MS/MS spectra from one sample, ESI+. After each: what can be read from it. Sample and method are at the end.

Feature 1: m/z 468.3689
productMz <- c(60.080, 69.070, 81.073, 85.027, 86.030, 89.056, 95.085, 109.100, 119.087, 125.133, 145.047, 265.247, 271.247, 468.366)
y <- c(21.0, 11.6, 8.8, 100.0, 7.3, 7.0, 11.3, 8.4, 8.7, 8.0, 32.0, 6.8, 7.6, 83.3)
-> The ion is C27H50NO5+. Some main peaks are unassigned, so the spectrum may be mixed. It comes off at 897 s.

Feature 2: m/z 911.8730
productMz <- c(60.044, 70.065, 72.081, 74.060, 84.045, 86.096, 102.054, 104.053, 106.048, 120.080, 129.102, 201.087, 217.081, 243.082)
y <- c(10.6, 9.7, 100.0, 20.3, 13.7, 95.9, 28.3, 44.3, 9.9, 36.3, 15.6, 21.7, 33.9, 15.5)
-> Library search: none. No confident formula. Small ions: 120.080 C8H10N+, 102.054 C4H8NO2+, 86.096 C5H12N+, 84.045 C4H6NO+, 74.060 C3H8NO+, 72.081 C4H10N+, 70.065 C4H8N+, 60.044 C2H6NO+. Often a marker: 120.080 (phenylalanine immonium), 86.096 (leucine or isoleucine immonium); isomers are possible. It comes off at 683 s.

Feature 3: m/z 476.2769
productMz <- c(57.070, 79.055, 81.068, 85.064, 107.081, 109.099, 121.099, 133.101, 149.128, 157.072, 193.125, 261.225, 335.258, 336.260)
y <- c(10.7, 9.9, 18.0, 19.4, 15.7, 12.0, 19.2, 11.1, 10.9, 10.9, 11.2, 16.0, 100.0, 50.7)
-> Ion formula probably C23H43NO7P+. It comes off at 826 s.

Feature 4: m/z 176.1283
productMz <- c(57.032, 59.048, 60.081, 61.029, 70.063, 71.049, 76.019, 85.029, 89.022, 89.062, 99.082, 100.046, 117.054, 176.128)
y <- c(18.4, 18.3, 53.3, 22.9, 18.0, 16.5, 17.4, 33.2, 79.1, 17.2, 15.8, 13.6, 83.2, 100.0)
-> The ion is C8H18NO3+. A better scan would help confirm this. Estimated probability 0.91. It comes off at 88 s.
Peaks: 176.128 = precursor | 117.054 = C5H9O3+ | 89.022 = C3H5O3+ | 71.049 = C4H7O+ | 61.029 = C2H5O2+ | 60.081 = C3H10N+

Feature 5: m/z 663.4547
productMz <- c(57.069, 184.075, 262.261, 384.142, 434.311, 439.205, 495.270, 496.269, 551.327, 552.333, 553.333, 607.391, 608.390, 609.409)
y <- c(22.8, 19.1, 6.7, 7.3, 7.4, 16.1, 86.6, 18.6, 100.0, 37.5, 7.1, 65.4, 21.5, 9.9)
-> [M+H]+ of C42H63O4P; probably Tris(2,4-di-tert-butylphenyl)phosphate, CC(C)(C)c1ccc(OP(=O)(Oc2ccc(C(C)(C)C)cc2C(C)(C)C)Oc2ccc(C(C)(C)C)cc2C(C)(C)C)c(C(C)(C)C)c1 or a near isomer. Likely class: Organic phosphoric acids and derivatives. Estimated probability 0.71. It comes off at 944 s.
Possible structures for C42H63O4P [M+H]+ (probability): Tris(2,4-di-tert-butylphenyl)phosphate, CC(C)(C)c1ccc(OP(=O)(Oc2ccc(C(C)(C)C)cc2C(C)(C)C)Oc2ccc(C(C)(C)C)cc2C(C)(C)C)c(C(C)(C)C)c1: 40% | other: 60%
Peaks: 609.409 = C38H58O4P+ | 607.391 = C38H56O4P+ | 551.327 = C34H48O4P+ | 57.069 = C4H9+

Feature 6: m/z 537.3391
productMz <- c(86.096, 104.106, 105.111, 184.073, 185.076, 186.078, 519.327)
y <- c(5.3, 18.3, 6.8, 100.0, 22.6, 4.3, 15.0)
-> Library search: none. No confident formula. Losses from the precursor: H2O to 519.327. Small ions: 104.106 C5H14NO+, 86.096 C5H12N+. Often a marker: 104.106 (choline); isomers are possible. It comes off at 842 s.

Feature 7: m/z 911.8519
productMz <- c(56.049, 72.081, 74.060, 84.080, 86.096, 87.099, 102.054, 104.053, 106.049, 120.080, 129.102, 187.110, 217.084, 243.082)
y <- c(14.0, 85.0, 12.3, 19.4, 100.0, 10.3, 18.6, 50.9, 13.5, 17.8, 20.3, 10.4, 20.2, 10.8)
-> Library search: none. No confident formula. Small ions: 129.102 C6H13N2O+, 120.080 C8H10N+, 102.054 C4H8NO2+, 86.096 C5H12N+, 84.080 C5H10N+, 74.060 C3H8NO+, 72.081 C4H10N+, 56.049 C3H6N+. Often a marker: 120.080 (phenylalanine immonium), 86.096 (leucine or isoleucine immonium), 84.080 (lysine or pipecolate immonium); isomers are possible. It comes off at 685 s.

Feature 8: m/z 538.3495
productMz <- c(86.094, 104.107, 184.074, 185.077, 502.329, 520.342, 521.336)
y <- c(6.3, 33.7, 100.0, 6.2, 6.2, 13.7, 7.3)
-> Likely the lipid LPC 18:1;O (C26H52NO8P, [M+H]+). Estimated probability 0.86. It comes off at 860 s.
Peaks: 520.342 = C26H51NO7P+ | 502.329 = C26H49NO6P+ | 184.074 = C5H15NO4P+ | 104.107 = C5H14NO+

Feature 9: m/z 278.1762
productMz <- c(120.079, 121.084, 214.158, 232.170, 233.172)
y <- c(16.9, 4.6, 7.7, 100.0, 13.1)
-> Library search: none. Ranked ion formulas (unconfirmed): C16H24NO3+, score 0.88. The first would be C16H23NO3 as [M+H]+. Assuming C16H24NO3+: fragments: 232.170 C15H22NO+, 214.158 C15H20N+. Losses from the precursor: CH2O2 to 232.170. It comes off at 680 s.

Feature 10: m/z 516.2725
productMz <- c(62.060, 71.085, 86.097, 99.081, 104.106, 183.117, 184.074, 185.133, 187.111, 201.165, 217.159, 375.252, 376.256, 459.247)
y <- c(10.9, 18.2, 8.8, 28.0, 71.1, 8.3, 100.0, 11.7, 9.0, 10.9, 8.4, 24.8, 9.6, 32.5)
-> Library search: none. Ranked ion formulas (unconfirmed): C27H38N3O7+, score 0.13. Losses from the precursor: C2H8NO4P to 375.252. Small ions: 104.106 C5H14NO+, 99.081 C6H11O+, 86.097 C5H12N+, 71.085 C5H11+, 62.060 C2H8NO+. Often a marker: 104.106 (choline); isomers are possible. It comes off at 834 s.

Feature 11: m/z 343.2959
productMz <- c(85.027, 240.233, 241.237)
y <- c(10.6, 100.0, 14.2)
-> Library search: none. Ranked ion formulas (unconfirmed): C19H39N2O3+, score 0.35. It comes off at 838 s.

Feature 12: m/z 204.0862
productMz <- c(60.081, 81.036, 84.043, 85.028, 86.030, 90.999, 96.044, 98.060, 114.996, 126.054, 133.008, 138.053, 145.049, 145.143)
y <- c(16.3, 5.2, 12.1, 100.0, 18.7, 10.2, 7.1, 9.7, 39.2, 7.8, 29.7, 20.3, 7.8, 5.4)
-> The ion is C8H14NO5+. A better scan would help confirm this. Estimated probability 0.97. It comes off at 110 s.
Peaks: 145.049 = C6H9O4+ | 126.054 = C6H8NO2+ | 98.060 = C5H8NO+ | 96.044 = C5H6NO+ | 85.028 = C4H5O2+ | 60.081 = C3H10N+

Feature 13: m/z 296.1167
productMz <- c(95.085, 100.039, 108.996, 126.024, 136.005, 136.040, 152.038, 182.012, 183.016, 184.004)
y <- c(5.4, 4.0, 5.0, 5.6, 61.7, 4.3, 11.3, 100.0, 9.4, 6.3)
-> Likely formula C11H21NO6S ([M+H]+, ion C11H22NO6S+). Likely class: Carboxylic acids and derivatives. Estimated probability 0.85. It comes off at 503 s.
Possible structures for C11H21NO6S [M+H]+ (probability): CCCCCC(=O)CC(NCCS(=O)(=O)O)C(=O)O (in silico): 19% | other: 81%
Peaks: 182.012 = C4H8NO5S+ | 136.005 = C3H6NO3S+ | 108.996 = C2H5O3S+ | 100.039 = C4H6NO2+ | 95.085 = C7H11+

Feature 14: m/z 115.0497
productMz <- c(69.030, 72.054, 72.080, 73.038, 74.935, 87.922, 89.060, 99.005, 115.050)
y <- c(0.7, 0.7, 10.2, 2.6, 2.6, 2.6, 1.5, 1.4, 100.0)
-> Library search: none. No confident formula. Losses from the precursor: C2H2O to 73.038. It comes off at 115 s.

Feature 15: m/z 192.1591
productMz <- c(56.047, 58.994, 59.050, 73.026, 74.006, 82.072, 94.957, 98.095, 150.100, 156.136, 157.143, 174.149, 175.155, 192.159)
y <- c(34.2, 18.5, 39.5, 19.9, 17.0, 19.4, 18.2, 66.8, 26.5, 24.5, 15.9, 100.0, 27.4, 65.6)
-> Tentatively Triisopropanolamine, CC(O)CN(CC(C)O)CC(C)O (C9H21NO3, [M+H]+). It comes off at 113 s.

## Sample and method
Study organism: Homo sapiens
Acquired on: 6545 Q-TOF LC/MS
Study: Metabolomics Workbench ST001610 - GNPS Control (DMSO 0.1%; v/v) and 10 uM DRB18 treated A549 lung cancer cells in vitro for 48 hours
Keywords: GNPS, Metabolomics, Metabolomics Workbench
